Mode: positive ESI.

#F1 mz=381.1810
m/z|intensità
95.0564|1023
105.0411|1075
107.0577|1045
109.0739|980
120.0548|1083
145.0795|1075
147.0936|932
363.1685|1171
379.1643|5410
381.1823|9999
Ion formula C22H25N2O4+; adduct and structure open. A better scan would help confirm this. Eluted at 3.2 min.

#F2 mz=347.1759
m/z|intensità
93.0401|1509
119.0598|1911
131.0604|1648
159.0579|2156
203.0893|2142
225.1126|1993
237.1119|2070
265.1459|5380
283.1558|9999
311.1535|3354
Precursor loses 2 H2O to 311.1535. Best ion formula, uncertain: C22H23N2O2+. Another ion of the same compound would help confirm this. Eluted at 3.2 min.

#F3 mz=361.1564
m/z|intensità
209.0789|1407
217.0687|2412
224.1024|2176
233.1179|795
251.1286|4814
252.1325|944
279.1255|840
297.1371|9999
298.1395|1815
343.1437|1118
C19H22FN2O4+; most likely C19H21FN2O4 as [M+H]+. No structure assigned. A better scan would help confirm this. Estimated probability 0.80. Eluted at 3.2 min.
Possible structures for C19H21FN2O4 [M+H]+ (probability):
  nadifloxacin, CC1CCc2c(N3CCC(O)CC3)c(F)cc3c(=O)c(C(=O)O)cn1c23: 0.25
  CC1C(=O)Cc2c(N3CCC(O)CC3)c(F)cc3c2N1C=CC3C(=O)O: 0.05
  other: 0.70

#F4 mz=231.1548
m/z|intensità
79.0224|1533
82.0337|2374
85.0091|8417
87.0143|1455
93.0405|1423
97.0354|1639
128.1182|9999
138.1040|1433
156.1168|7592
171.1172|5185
By mass alone: 128.1182 C6H14N3+. Formula: undetermined. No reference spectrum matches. Eluted at 3.3 min.

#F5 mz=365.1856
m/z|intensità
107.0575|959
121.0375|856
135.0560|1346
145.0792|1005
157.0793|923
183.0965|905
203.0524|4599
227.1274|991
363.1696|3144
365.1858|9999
Best ion formula, uncertain: C22H25N2O3+. A better scan would help confirm this. Eluted at 3.4 min.

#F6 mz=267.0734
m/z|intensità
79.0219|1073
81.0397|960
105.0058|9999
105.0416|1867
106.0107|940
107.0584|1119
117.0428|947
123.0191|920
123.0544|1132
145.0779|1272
By mass alone: 123.0191 C5H3N2O2+. Formula: undetermined. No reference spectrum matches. Eluted at 3.4 min.

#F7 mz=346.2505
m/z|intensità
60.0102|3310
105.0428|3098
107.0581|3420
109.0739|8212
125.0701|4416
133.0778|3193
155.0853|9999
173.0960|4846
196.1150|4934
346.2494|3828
By mass alone: 155.0853 C12H11+. Formula: undetermined. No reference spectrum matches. Eluted at 3.5 min.

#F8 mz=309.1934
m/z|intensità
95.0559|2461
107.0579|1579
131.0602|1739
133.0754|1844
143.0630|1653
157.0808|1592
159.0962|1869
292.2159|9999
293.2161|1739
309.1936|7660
By mass alone: 131.0602 C8H7N2+. Formula: undetermined. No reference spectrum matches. Eluted at 3.5 min.

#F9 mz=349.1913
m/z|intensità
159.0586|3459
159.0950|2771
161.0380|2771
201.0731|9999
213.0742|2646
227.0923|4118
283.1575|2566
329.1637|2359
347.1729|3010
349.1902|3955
Best ion formula, uncertain: C22H25N2O2+. Another ion of the same compound would help confirm this. Much of the strong signal is not assigned to this ion. Eluted at 3.5 min.

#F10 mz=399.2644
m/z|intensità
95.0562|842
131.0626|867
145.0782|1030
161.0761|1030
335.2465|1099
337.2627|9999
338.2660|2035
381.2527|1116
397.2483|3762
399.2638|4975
Precursor loses H2O to 381.2527, CH2O2 + H2O to 335.2465. Best ion formula, uncertain: C24H35N2O3+. A better scan would help confirm this. Eluted at 3.6 min.

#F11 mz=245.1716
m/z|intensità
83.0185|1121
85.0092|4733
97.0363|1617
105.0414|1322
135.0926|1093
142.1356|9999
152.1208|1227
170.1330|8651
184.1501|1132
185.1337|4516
Formula: undetermined. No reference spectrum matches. Eluted at 3.6 min.

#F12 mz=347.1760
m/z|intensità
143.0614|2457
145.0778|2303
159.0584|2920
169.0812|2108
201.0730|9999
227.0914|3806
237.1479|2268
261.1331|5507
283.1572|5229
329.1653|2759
Precursor loses H2O to 329.1653. Best ion formula, uncertain: C22H23N2O2+. Another ion of the same compound would help confirm this. Much of the strong signal is not assigned to this ion. Eluted at 3.6 min.

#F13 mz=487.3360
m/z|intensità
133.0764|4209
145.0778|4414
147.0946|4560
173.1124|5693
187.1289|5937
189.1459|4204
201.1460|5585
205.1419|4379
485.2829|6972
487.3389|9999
Formula: undetermined. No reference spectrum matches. Eluted at 3.8 min.

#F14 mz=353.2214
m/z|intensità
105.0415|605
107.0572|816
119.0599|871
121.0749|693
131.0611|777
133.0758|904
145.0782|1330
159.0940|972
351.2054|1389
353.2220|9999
By mass alone: 119.0599 C7H7N2+. Formula: undetermined. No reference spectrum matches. Eluted at 3.8 min.

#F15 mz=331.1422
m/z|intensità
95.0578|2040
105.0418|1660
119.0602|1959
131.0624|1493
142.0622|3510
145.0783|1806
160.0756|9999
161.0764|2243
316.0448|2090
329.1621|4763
By mass alone: 119.0602 C7H7N2+. Formula: undetermined. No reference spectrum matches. Eluted at 3.9 min.

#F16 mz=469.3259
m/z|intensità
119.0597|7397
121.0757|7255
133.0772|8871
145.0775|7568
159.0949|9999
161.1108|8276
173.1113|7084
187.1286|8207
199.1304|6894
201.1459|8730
By mass alone: 121.0757 C7H9N2+. Formula: undetermined. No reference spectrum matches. Eluted at 4.0 min.

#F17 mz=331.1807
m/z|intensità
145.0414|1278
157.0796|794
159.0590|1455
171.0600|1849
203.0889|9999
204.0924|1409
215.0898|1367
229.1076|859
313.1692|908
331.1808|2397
Tentative formulas, best first: C14H27N4O3S+ (62% of fragment height). The first would be C14H26N4O3S as [M+H]+. Assuming C14H27N4O3S+: assigned ions: 313.1692 C14H25N4O2S+, 159.0590 C6H11N2OS+. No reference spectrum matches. Eluted at 4.0 min.

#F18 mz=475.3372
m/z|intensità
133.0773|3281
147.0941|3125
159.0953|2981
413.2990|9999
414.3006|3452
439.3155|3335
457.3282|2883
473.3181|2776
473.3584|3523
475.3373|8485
Precursor loses 2 H2O to 439.3155. Formula: undetermined. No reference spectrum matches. Eluted at 4.1 min.

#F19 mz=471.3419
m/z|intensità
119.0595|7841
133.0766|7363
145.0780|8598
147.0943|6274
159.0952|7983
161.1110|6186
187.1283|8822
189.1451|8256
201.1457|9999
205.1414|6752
Formula: undetermined. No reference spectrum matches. Eluted at 4.1 min.

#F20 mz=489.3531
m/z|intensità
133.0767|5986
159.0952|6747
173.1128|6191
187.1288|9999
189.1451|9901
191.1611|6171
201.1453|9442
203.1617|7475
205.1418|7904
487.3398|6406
Formula: undetermined. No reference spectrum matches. Eluted at 4.1 min.

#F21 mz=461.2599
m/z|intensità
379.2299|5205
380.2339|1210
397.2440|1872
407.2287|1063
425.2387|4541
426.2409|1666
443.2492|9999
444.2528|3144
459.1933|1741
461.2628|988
Precursor loses H2O to 443.2492, 2 H2O to 425.2387, CH2O2 + H2O to 397.2440. Formula: undetermined. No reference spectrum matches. Eluted at 4.1 min.

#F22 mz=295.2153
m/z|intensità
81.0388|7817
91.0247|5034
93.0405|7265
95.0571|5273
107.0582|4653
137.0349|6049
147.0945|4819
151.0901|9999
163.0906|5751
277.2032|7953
Precursor loses H2O to 277.2032. Formula: undetermined. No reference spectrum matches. Eluted at 4.2 min.

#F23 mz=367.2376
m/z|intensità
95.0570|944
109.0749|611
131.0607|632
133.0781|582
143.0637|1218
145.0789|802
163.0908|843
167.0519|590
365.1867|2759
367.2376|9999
By mass alone: 131.0607 C8H7N2+. Formula: undetermined. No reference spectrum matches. Eluted at 4.2 min.

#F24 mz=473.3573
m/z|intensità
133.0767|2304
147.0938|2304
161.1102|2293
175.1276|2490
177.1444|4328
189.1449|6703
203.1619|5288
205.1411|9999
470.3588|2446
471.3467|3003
Formula: undetermined. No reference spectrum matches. Eluted at 4.3 min.

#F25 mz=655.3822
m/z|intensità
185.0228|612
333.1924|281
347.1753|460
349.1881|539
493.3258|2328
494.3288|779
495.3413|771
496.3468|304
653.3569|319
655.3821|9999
C36H56NaO9+; most likely C36H56O9 as [M+Na]+. No structure assigned. Eluted at 4.3 min.

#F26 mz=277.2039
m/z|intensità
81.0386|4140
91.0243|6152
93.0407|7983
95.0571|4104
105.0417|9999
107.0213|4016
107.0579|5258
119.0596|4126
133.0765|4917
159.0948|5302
Formula: undetermined. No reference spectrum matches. Eluted at 4.4 min.

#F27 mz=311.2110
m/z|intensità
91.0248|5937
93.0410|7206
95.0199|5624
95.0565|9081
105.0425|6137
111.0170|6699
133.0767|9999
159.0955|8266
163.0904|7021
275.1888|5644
Precursor loses 2 H2O to 275.1888. Formula: undetermined. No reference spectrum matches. Eluted at 4.4 min.

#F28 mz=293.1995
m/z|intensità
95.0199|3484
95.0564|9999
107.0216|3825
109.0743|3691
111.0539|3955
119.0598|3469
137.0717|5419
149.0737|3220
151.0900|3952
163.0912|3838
Formula: undetermined. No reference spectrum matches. Eluted at 4.4 min.

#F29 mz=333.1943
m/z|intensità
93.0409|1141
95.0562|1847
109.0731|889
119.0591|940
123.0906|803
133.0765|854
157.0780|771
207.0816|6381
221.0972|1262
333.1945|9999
Formula: undetermined. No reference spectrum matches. Eluted at 4.4 min.

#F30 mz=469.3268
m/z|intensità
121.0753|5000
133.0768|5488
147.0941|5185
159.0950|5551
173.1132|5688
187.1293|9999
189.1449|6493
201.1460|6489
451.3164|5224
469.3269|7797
Precursor loses H2O to 451.3164. Formula: undetermined. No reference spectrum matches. Eluted at 4.5 min.

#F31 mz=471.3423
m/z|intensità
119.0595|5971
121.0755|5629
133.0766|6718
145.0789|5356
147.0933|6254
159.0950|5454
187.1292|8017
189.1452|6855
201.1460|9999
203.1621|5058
Formula: undetermined. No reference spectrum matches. Eluted at 4.5 min.

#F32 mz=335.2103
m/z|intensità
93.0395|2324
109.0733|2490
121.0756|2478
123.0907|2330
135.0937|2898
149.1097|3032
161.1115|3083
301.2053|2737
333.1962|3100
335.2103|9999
By mass alone: 121.0756 C7H9N2+. Formula: undetermined. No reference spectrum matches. Eluted at 4.7 min.

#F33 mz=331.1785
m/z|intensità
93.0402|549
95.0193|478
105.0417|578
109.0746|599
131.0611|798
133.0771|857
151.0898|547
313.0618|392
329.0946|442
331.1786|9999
Formula: undetermined. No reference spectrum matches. Eluted at 4.7 min.

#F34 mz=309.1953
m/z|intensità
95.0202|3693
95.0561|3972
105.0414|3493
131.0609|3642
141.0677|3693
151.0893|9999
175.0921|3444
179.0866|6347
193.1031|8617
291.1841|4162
Precursor loses H2O to 291.1841. Formula: undetermined. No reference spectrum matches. Eluted at 4.7 min.

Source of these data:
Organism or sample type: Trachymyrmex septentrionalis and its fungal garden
Acquired on: impact HD
This injection: material: fungus garden; chamber: bottom; extract: dichloromethane:methanol 2:1; latitude and longitude as deposited: 34.92 N, 79.35 W
Project: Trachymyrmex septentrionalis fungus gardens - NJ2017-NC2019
